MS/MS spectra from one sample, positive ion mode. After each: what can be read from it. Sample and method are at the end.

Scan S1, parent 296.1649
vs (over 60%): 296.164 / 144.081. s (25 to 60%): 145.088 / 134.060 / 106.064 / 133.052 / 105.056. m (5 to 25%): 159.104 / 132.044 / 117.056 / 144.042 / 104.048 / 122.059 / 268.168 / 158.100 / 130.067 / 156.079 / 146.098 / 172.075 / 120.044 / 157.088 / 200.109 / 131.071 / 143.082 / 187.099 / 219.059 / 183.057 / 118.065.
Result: Neutral losses: CO to 268.168. Candidate ion formulas, none certain: C19H22NO2+ (89% of fragment height); C16H26NO2S+ (93% of fragment height). tR 7.8 min.

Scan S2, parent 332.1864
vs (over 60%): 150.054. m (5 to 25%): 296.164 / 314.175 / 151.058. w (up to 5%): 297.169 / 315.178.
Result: Neutral losses: H2O to 314.175, 2 H2O to 296.164. Candidate ion formulas, none certain: C19H26NO4+ (93% of fragment height); C16H30NO4S+ (87% of fragment height). If right, neutral C19H25NO4, [M+H]+. If C19H26NO4+: assigned ions: 314.175 C19H24NO3+, 296.164 C19H22NO2+, 150.054 C8H8NO2+. tR 7.8 min.

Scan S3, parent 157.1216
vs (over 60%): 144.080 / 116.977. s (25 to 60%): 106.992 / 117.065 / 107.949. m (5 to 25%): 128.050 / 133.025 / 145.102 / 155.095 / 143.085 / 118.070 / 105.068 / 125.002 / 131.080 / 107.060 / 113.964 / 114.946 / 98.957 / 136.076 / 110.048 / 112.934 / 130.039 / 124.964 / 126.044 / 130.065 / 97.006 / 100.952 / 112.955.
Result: Ion formula probably C9H17O2+. Much of the strong signal is not assigned to this ion. tR 8.3 min.

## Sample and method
Organism or sample type: Photorhabdus or Xenorhabdus
Instrument: impact
Preparation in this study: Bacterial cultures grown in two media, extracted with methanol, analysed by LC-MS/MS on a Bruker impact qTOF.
Method: Bruker impact qTOF LC-MS/MS
Extract: methanol
Material: bacterial culture extract
Title: PhotoXeno Thai screen
